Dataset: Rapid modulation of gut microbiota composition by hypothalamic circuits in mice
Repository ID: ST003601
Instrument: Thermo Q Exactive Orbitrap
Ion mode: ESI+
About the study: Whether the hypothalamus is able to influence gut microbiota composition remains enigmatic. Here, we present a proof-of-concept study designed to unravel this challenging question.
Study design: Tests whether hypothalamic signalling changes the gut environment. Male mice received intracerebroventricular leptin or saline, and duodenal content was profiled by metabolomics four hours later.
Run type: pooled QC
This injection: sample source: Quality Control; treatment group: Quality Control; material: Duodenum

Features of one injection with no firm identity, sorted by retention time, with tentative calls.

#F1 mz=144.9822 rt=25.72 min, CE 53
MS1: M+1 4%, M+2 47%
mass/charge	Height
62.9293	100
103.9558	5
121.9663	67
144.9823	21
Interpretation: Reads as inorganic or metal-containing ion. Confidence 0.80.

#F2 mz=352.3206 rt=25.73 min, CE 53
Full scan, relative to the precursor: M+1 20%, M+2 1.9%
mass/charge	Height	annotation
55.0546	9	C4H7+
67.0545	24	C5H7+
69.0701	6	C5H9+
70.0652	10	C4H8N+
72.0809	91	C4H10N+
79.0543	7	C6H7+
81.0700	16	C6H9+
90.0915	19	C4H12NO+
95.0854	6	C7H11+
352.3214	100	C22H42NO2+ (precursor)
Interpretation: Tentatively 2-(dimethylamino)ethyl (9Z,12Z)-octadeca-9,12-dienoate, CCCCCC=CCC=CCCCCCCCC(=O)OCCN(C)C or a related isomer (C22H41NO2, [M+H]+). Likely class: Fatty Acyls. Confidence 0.56.
Chance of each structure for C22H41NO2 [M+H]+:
2-(dimethylamino)ethyl (9Z,12Z)-octadeca-9,12-dienoate, CCCCCC=CCC=CCCCCCCCC(=O)OCCN(C)C 0.56
N-(1-hydroxybutan-2-yl)octadeca-9,12-dienamide, CCCCCC=CCC=CCCCCCCCC(=O)NC(CC)CO 0.05
none of these 0.39

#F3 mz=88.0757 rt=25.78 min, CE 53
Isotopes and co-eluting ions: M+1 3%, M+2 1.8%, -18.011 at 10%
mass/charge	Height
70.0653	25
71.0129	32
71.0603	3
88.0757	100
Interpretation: Ion formula C4H10NO+; adduct and structure open. A better scan would help confirm this.

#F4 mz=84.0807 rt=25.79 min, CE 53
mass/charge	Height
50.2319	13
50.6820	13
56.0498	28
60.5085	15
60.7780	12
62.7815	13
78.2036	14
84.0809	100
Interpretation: Ion formula C5H10N+; adduct and structure open. A better scan would help confirm this. The spectrum may be mixed.

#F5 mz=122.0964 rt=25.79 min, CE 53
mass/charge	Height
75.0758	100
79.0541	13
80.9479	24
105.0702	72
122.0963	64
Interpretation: Ion formula C8H12N+; adduct and structure open. The spectrum may be mixed.

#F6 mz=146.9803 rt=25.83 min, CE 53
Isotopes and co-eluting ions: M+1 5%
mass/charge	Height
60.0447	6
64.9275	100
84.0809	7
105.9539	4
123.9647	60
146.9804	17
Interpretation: Reads as inorganic or metal-containing ion. Confidence 0.80.

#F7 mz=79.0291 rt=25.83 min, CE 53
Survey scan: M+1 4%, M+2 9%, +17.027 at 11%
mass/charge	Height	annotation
52.0186	100	C3H2N+
55.3676	5
55.8843	5
63.3749	4
75.0545	6
79.0292	13	C4H3N2+ (precursor)
Interpretation: Ion formula C4H3N2+; adduct and structure open. A better scan would help confirm this. Confidence 0.97.
Chance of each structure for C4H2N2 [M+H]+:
fumaronitrile, N#CC=CC#N 0.30
none of these 0.70

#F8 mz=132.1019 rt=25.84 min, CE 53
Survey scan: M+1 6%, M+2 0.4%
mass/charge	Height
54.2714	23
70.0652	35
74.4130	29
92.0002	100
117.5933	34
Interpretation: Ion formula C6H14NO2+; adduct and structure open. A better scan would help confirm this. Some main peaks are unassigned, so the spectrum may be mixed.

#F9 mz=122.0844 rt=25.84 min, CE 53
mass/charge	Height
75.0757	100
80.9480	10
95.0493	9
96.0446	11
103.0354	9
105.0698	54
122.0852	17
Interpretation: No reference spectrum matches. Formula: undetermined. The spectrum may be mixed.

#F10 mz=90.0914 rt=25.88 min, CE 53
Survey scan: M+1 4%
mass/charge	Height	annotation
70.0653	11
72.0809	100	C4H10N+
90.0915	58	C4H12NO+ (precursor)
Interpretation: Likely Dimethylethanolamine, CN(C)CCO (C4H11NO, [M+H]+). Likely class: Organonitrogen compounds. Confidence 0.77.
Chance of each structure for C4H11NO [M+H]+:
Dimethylethanolamine, CN(C)CCO 0.77
none of these 0.23

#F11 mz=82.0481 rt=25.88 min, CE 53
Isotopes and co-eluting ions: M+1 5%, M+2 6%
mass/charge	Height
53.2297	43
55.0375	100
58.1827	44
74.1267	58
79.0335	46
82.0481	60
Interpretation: Ion formula C4H5N2+; adduct and structure open. What was isolated is the M+1 isotope of that ion.

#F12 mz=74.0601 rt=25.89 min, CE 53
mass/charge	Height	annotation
56.0499	86	C3H6N+
56.3991	10
57.0338	39	C3H5O+
57.0451	37
57.0702	48
58.0717	8
63.1443	9
74.0601	100	C3H8NO+ (precursor)
Interpretation: Likely formula C3H7NO ([M+H]+, ion C3H8NO+). A better scan would help confirm this. Confidence 0.91. The spectrum may be mixed.
Chance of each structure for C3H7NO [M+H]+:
Propanamide, CCC(N)=O 0.15
Aminoacetone, CC(=O)CN 0.13
3-Aminopropanal, NCCC=O 0.04
3-methylaziridin-2-ol, CC1NC1O 0.03
none of these 0.65

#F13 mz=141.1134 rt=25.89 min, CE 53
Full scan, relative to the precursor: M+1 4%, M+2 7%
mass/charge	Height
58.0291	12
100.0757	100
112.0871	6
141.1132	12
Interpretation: Tentative composition C6H13N4+. A better scan would help confirm this.

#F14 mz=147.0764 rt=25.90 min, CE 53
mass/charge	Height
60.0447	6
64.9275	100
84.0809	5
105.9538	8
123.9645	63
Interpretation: Likely formula C5H10N2O3 ([M+H]+, ion C5H11N2O3+). Some main peaks are unassigned, so the spectrum may be mixed. The spectrum may be mixed.

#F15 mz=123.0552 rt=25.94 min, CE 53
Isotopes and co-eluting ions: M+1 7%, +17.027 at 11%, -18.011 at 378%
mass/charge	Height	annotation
53.0390	4	C4H5+
63.0920	3
80.0495	45	C5H6N+
96.0445	16	C5H6NO+
123.0554	100	C6H7N2O+ (precursor)
Interpretation: Tentatively Nicotinamide, NC(=O)c1cccnc1 or a related isomer (C6H6N2O, [M+H]+). Confidence 0.52.
Chance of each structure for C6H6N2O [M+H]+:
Nicotinamide, NC(=O)c1cccnc1 0.47
Isonicotinamide, NC(=O)c1ccncc1 0.15
none of these 0.38
